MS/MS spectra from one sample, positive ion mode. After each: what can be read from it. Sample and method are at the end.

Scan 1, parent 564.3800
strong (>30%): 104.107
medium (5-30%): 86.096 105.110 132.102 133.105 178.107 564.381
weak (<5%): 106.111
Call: Fragments with one fitting formula: 132.102 C6H14NO2+, 104.107 C5H14NO+, 86.096 C5H12N+. Possible markers: 104.107 (choline). Tentative formulas, best first: C34H50N3O4+ (61% of fragment height). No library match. tR 17.1 min.

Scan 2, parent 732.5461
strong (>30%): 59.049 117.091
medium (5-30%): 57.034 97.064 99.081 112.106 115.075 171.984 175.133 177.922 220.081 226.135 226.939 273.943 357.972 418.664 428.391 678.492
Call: [M+NH4]+ of C36H74O13, probably PPG (12), CC(O)COC(C)COC(C)COC(C)COC(C)COC(C)COC(C)COC(C)COC(C)COC(C)COC(C)COC(C)CO. Likely class: Organooxygen compounds. (p = 0.90). tR 17.9 min.
Candidates for C36H74O13 [M+NH4]+, with the chance of each: PPG (12), CC(O)COC(C)COC(C)COC(C)COC(C)COC(C)COC(C)COC(C)COC(C)COC(C)COC(C)COC(C)CO, p=0.90; not listed, p=0.10

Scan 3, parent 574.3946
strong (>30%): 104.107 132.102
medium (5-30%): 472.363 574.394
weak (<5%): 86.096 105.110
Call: Fragments with one fitting formula: 132.102 C6H14NO2+, 104.107 C5H14NO+. Possible markers: 104.107 (choline). Tentative formulas, best first: C30H56NO9+ (80% of fragment height). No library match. tR 18.1 min.

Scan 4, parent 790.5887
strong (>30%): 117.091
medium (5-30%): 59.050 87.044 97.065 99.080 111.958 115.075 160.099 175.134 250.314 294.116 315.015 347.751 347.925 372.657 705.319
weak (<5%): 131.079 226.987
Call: [M+NH4]+ of C39H80O14, probably CC(O)COC(C)COC(C)COC(C)COC(C)COC(C)COC(C)COC(C)COC(C)COC(C)COC(C)COC(C)COC(C)CO. (p = 0.74). tR 18.2 min.
Candidates for C39H80O14 [M+NH4]+, with the chance of each: CC(O)COC(C)COC(C)COC(C)COC(C)COC(C)COC(C)COC(C)COC(C)COC(C)COC(C)COC(C)COC(C)CO, p=0.74; not listed, p=0.26

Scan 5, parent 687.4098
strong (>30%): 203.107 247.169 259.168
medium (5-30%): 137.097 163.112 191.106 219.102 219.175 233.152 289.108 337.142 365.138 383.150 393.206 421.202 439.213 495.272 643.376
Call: Ion formula probably C39H59O10+. This ion alone may not settle the call. (p = 0.79). tR 18.3 min.

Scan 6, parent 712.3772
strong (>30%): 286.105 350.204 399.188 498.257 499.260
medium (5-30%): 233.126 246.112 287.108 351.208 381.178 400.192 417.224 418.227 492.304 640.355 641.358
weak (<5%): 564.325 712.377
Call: Likely formula C36H55N3O10 ([M+Na]+, ion C36H55N3NaO10+). Likely class: Peptidomimetics. (p = 0.82). tR 18.4 min.

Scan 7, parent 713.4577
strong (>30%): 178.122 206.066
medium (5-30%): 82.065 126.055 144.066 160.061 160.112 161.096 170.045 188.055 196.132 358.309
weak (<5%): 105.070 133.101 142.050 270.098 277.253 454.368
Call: Ion formula probably C37H65N2O11+. (p = 0.79). tR 18.6 min.

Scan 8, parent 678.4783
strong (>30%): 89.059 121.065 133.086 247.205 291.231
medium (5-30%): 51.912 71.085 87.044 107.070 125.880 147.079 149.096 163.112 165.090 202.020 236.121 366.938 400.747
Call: Tentatively CC(C)CCCCCCc1ccc(OCCOCCOCCOCCOCCOCCOCCOCCOCCOCCO)cc1 or a related isomer (C35H64O11, [M+NH4]+). Likely class: Phenol ethers. (p = 0.52). tR 19.2 min.
Candidates for C35H64O11 [M+NH4]+, with the chance of each: CCCCCCCCCc1ccc(OCCOCCOCCOCCOCCOCCOCCOCCOCCOCCO)cc1, p=0.29; CCCCCCC(C)(C)c1ccc(OCCOCCOCCOCCOCCOCCOCCOCCOCCOCCO)cc1, p=0.14; CC(C)C(C)CC(C)(C)c1ccc(OCCOCCOCCOCCOCCOCCOCCOCCOCCOCCO)cc1, p=0.06; CC(C)CCCCCCc1ccc(OCCOCCOCCOCCOCCOCCOCCOCCOCCOCCO)cc1, p=0.03; not listed, p=0.48

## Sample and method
Organism or sample type: Ostreopsis
MS platform: LTQ Orbitrap Elite
Run details: material: culture supernatant; extract: PPL solid phase extraction at pH 8; method: high m/z range
Title: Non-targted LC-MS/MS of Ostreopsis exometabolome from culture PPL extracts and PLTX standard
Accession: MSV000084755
